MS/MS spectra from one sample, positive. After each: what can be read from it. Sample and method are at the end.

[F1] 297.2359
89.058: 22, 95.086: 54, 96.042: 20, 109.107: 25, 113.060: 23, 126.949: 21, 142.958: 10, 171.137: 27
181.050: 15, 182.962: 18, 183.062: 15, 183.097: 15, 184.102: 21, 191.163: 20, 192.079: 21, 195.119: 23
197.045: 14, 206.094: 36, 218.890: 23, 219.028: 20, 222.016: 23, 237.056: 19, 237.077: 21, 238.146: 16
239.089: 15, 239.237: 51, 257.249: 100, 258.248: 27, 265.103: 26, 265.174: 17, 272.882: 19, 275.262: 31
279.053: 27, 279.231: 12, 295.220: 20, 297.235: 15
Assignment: Fragments with one fitting formula: 95.086 C7H11+. Retention time: 115 s.

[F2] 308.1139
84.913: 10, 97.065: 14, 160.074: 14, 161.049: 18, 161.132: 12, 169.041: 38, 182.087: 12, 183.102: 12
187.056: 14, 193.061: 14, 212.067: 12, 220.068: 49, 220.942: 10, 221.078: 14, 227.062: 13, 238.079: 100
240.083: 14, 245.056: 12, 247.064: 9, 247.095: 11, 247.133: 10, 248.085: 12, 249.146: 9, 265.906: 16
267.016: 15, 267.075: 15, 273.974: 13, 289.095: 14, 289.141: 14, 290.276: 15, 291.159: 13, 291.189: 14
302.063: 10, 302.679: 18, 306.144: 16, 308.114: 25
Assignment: Fragments with one fitting formula: 161.132 C12H17+, 97.065 C6H9O+. Retention time: 128 s.

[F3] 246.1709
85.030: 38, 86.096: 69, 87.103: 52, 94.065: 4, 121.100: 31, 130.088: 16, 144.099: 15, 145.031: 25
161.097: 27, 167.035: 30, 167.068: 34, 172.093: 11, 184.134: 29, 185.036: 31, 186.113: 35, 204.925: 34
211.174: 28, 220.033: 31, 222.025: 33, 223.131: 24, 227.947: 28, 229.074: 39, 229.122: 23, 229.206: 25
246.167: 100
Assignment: Fragments with one fitting formula: 86.096 C5H12N+. Retention time: 134 s.

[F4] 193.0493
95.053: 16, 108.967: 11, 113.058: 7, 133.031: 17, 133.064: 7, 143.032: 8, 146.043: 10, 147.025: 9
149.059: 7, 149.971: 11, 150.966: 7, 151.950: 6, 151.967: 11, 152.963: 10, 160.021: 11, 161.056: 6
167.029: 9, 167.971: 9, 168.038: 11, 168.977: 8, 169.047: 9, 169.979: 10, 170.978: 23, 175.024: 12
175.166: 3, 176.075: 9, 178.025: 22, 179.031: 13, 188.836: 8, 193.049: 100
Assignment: Best ion formula, uncertain: C10H9O4+. Some main peaks are unassigned, so the spectrum may be mixed. Retention time: 156 s.

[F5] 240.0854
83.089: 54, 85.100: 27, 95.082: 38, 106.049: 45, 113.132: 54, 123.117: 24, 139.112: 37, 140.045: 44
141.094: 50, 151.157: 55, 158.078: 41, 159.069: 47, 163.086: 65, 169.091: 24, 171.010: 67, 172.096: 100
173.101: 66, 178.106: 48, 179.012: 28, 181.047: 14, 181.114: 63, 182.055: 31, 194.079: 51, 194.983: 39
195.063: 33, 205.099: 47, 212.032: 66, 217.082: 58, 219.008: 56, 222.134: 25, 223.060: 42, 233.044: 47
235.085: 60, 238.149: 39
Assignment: Neutral losses: NH3 to 223.060, CH3NO to 195.063, CH2O2 to 194.079. Retention time: 165 s.

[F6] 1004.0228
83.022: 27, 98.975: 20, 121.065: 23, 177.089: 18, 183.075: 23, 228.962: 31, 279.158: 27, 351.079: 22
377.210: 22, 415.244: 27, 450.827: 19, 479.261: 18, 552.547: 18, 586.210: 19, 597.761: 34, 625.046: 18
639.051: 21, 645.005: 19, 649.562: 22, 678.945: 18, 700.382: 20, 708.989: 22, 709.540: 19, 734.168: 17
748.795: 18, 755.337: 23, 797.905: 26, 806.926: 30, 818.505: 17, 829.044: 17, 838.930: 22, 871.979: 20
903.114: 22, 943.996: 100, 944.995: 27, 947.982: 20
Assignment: Neutral losses: C2H4O2 to 943.996, C5H8O4 to 871.979. Retention time: 127 s.

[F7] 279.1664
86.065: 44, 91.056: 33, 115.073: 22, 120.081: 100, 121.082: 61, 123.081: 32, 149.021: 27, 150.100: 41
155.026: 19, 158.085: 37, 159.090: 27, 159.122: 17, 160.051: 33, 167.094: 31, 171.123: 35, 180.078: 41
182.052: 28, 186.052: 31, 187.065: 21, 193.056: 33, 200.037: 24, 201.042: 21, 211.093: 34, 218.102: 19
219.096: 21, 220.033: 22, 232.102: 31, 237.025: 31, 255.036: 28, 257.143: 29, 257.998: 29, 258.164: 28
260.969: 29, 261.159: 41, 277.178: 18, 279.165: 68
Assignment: Not annotated. Retention time: 174 s.

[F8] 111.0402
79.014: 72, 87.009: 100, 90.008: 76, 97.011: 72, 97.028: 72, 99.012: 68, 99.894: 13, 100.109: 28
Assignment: Neutral losses: CH4O to 79.014. Retention time: 113 s.

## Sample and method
Source: Homo sapiens
Mass spectrometer: maXis
Preparation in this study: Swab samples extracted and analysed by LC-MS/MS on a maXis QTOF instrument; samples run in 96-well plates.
Material: skin of right hand
Project: Amazon skin and environmental samples
Repository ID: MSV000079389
